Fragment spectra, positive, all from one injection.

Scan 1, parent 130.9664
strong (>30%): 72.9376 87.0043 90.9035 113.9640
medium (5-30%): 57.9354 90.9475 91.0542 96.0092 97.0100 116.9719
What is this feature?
Reads as inorganic or metal-containing ion. Estimated probability 0.80. RT = 421 s

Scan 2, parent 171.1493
strong (>30%): 72.0448 [C3H6NO+] 89.0711 [C3H9N2O+] 148.9770 171.1493 [precursor]
medium (5-30%): 72.9374 83.0856 [C6H11+] 107.9503 116.9719 125.9611 130.9666 139.9882 156.0937
weak (<5%): 88.8995 152.0095
Which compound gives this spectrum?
[M+H]+ of C9H18N2O; best candidate, uncertain: 3-Cyclohexyl-1,1-dimethylurea, CN(C)C(=O)NC1CCCCC1. Estimated probability 0.57. RT = 428 s.
Candidates for C9H18N2O [M+H]+, with the chance of each: 0.57 3-Cyclohexyl-1,1-dimethylurea, CN(C)C(=O)NC1CCCCC1 | 0.43 none of these

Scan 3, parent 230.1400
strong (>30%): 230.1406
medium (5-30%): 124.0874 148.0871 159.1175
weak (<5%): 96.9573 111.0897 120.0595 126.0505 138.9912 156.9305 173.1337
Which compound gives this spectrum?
Ion formula C12H16N5+; adduct and structure open. A better scan would help confirm this. RT = 415 s

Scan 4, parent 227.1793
strong (>30%): 227.1799 [precursor]
medium (5-30%): 90.9768 171.1173 [C13H15+] 185.1322 [C14H17+]
weak (<5%): 159.1487 212.8562
Best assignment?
Ion formula probably C17H23+. Estimated probability 0.90. RT = 434 s

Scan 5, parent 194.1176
strong (>30%): 135.0441 [C8H7O2+] 194.1177 [precursor]
medium (5-30%): 58.0656 [C3H8N+]
weak (<5%): 60.0631 81.0704 109.1013 111.9686 119.0852 129.9788 130.9667 133.1012 135.1169 153.9769 175.1490
Best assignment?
[M]+ of C11H16NO2; best candidate, uncertain: (4-carboxyphenyl)methyl-trimethylazanium, C[N+](C)(C)Cc1ccc(C(=O)O)cc1. Estimated probability 0.57. RT = 428 s.
Candidates for C11H16NO2 [M]+, with the chance of each: 0.57 (4-carboxyphenyl)methyl-trimethylazanium, C[N+](C)(C)Cc1ccc(C(=O)O)cc1 | 0.06 (3-carboxyphenyl)methyl-trimethylazanium, C[N+](C)(C)Cc1cccc(C(=O)O)c1 | 0.37 none of these

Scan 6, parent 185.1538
strong (>30%): 55.0548 [C4H7+] 69.0703 [C5H9+] 83.0858 [C6H11+] 93.0700 [C7H9+] 149.1329 [C11H17+] 167.1432 [C11H19O+]
medium (5-30%): 57.0705 [C4H9+] 81.0703 [C6H9+] 97.0651 [C6H9O+] 97.1012 [C7H13+] 107.0859 [C8H11+] 109.1017 [C8H13+] 111.0806 [C7H11O+] 121.1016 [C9H13+]
Best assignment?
[M+H]+ of C11H20O2; probably delta-Undecalactone, CCCCCCC1CCCC(=O)O1 or a near isomer. Estimated probability 0.79. RT = 417 s.
Candidates, with the chance of each: 0.31 delta-Undecalactone, CCCCCCC1CCCC(=O)O1 as [M+H]+ | 0.06 11-hydroxyundecanoic acid, O=C(O)CCCCCCCCCCO as [M+H-H2O]+ | 0.04 CCCCCCC1(C)CCC(=O)O1 as [M+H]+ | 0.59 none of these

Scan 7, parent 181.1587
strong (>30%): 55.0548 [C4H7+] 69.0704 [C5H9+] 81.0700 [C6H9+] 83.0859 [C6H11+] 95.0858 [C7H11+] 97.1014 [C7H13+] 107.0855 [C8H11+] 116.9721 163.1485 [C12H19+] 181.1589 [precursor]
medium (5-30%): 93.0700 [C7H9+] 97.0649 [C6H9O+] 121.1011 [C9H13+] 139.9880
Which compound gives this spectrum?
Ion formula C12H21O+; adduct and structure open. Estimated probability 1.00. RT = 417 s

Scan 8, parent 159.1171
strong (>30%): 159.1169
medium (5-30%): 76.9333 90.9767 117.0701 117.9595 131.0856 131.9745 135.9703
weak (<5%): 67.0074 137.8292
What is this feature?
Ion formula C12H15+; adduct and structure open. A better scan would help confirm this. RT = 414 s

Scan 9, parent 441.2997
strong (>30%): 151.0758 [C9H11O2+]
medium (5-30%): 81.0701 [C6H9+] 90.0070 95.0858 [C7H11+] 107.0854 [C8H11+] 109.1015 [C8H13+] 161.1326 [C12H17+] 189.0923 [C12H13O2+] 191.1069 [C12H15O2+] 419.5132 441.2977 [precursor]
Identity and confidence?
Tentatively 13'-carboxy-gamma-tocotrienol, CC(=CCCC(C)=CCCC1(C)CCc2cc(O)c(C)c(C)c2O1)CCC=C(C)C(=O)O or a related isomer (C28H40O4, [M+H]+). Estimated probability 0.52. RT = 419 s.
Candidates for C28H40O4 [M+H]+, with the chance of each: 0.35 13'-carboxy-gamma-tocotrienol, CC(=CCCC(C)=CCCC1(C)CCc2cc(O)c(C)c(C)c2O1)CCC=C(C)C(=O)O | 0.05 CC(=CCCC(C)=CCCC1(C)CCc2c(C)c(O)cc(C)c2O1)CCC=C(C)C(=O)O | 0.60 none of these

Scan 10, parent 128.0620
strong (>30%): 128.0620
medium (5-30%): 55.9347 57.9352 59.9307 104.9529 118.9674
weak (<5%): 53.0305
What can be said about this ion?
Reads as inorganic or metal-containing ion. A better scan would help confirm this. Estimated probability 0.77. RT = 435 s

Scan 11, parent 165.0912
strong (>30%): 165.0913 [precursor]
medium (5-30%): 67.0546 [C5H7+] 109.1011 [C8H13+] 119.0859 [C9H11+] 137.0963 [C9H13O+] 142.9672
weak (<5%): 81.0703 [C6H9+] 83.0606 107.0605 113.9641 115.9642 122.0730 124.0871 148.0870
Annotation?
[M+H]+ of C10H12O2; best candidate, uncertain: Duroquinone, CC1=C(C)C(=O)C(C)=C(C)C1=O. Estimated probability 0.62. RT = 428 s.
Candidates for C10H12O2 [M+H]+, with the chance of each: 0.62 Duroquinone, CC1=C(C)C(=O)C(C)=C(C)C1=O | 0.04 CC1=C2CCC(C)C=C2OC1=O | 0.34 none of these

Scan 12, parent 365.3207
strong (>30%): 365.3211 [precursor]
medium (5-30%): 81.0701 [C6H9+] 95.0857 [C7H11+] 107.0857 [C8H11+] 109.1013 [C8H13+] 121.1015 [C9H13+] 123.1169 [C9H15+] 149.1327 [C11H17+] 159.1169 [C12H15+] 161.1327 [C12H17+] 163.1482 [C12H19+] 187.1483 [C14H19+] 201.1641 [C15H21+] 215.1805 [C16H23+]
Annotation?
Ion formula probably C27H41+. Estimated probability 0.88. RT = 424 s

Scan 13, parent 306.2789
strong (>30%): 306.2792 [precursor]
medium (5-30%): 55.0549 [C4H7+] 95.0859 [C7H11+]
weak (<5%): 62.9554 67.0548 [C5H7+] 81.0702 [C6H9+] 88.0554 109.1012 [C8H13+] 131.0529 228.7730 283.1563
What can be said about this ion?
Ion formula probably C20H36NO+. A better scan would help confirm this. Estimated probability 0.89. RT = 417 s

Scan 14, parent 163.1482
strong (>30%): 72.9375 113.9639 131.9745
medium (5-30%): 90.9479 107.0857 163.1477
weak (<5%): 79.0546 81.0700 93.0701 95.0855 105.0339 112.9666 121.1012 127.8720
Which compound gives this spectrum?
Ion formula C12H19+; adduct and structure open. A better scan would help confirm this. Much of the strong signal is not assigned to this ion. RT = 414 s

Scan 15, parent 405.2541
strong (>30%): 203.1181 [C12H15N2O+] 349.1917 [C22H25N2O2+] 405.2550 [precursor]
medium (5-30%): 95.0855 [C7H11+] 188.1086 332.1657 [C22H22NO2+] 333.1601 [C21H21N2O2+] 334.1695 350.1957 388.2294 [C26H30NO2+]
weak (<5%): 107.9323 218.1551 [C14H20NO+] 304.1328 [C20H18NO2+] 313.9169
Identity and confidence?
Likely formula C26H32N2O2 ([M+H]+, ion C26H33N2O2+). Estimated probability 0.71. RT = 433 s

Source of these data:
Species: Mus musculus
MS platform: Q Exactive
Preparation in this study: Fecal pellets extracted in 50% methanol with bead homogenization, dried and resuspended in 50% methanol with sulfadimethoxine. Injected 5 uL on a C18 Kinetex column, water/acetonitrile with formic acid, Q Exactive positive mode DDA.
Latitude and longitude as deposited: 40.10 N, 107.25 W
Setting: normal light:dark cycle
Material: feces
Method: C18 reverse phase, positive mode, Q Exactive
Time: day 62
Treatment: vehicle (borate-buffered saline)
Social defeat: SD
Strain: C57BL/6N
Title: ONR Primary - Stool
Keywords: GNPS, stool, sleep, metabolomics
